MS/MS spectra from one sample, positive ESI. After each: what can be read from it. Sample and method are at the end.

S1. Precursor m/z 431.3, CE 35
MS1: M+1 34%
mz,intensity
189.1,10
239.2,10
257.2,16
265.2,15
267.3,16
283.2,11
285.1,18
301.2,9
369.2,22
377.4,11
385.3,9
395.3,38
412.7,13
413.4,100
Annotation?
Ion formula probably C24H40NaO5+. This spectrum alone may not be enough to confirm it. RT 4082 s.

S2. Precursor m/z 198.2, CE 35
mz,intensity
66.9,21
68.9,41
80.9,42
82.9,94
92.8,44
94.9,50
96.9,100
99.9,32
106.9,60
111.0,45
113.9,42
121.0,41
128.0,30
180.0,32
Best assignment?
Ion formula probably C12H24NO+. This spectrum alone may not be enough to confirm it. RT 4091 s.

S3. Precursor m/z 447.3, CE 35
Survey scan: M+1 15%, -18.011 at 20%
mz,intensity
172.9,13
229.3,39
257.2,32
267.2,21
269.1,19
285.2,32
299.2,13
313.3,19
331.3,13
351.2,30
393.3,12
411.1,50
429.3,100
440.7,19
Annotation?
Ion formula probably C26H39O6+. This spectrum alone may not be enough to confirm it. RT 4097 s.

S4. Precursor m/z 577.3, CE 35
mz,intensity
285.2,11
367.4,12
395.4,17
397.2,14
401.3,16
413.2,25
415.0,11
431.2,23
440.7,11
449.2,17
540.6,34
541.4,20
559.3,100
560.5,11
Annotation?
Ion formula probably C32H49O9+. This spectrum alone may not be enough to confirm it. RT 4095 s.

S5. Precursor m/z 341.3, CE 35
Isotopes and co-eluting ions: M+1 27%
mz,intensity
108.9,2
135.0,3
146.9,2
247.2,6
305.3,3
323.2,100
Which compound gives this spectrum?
Ion formula probably C23H33O2+. This spectrum alone may not be enough to confirm it. RT 4075 s.

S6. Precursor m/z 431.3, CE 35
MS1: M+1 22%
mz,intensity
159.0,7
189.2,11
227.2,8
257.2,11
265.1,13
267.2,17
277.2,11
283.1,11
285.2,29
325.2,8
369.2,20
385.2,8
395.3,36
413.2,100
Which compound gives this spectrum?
Ion formula probably C24H40NaO5+. This spectrum alone may not be enough to confirm it. RT 4079 s.

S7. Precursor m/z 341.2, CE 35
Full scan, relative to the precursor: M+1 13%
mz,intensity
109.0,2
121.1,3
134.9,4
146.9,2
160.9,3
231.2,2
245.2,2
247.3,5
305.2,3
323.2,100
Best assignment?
Ion formula probably C23H33O2+. This spectrum alone may not be enough to confirm it. RT 4100 s.

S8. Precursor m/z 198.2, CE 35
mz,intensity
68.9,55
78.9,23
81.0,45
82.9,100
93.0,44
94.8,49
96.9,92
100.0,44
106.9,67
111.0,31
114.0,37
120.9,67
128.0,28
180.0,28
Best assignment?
Ion formula probably C12H24NO+. This spectrum alone may not be enough to confirm it. RT 4088 s.

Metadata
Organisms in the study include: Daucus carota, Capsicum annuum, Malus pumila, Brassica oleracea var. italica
MS platform: LTQ-FT (Thermo Fisher Scientific)
Sample: isolate: KDRI2022_SE62_KP008; tissue: fruit; organism: Capsicum annuum
Data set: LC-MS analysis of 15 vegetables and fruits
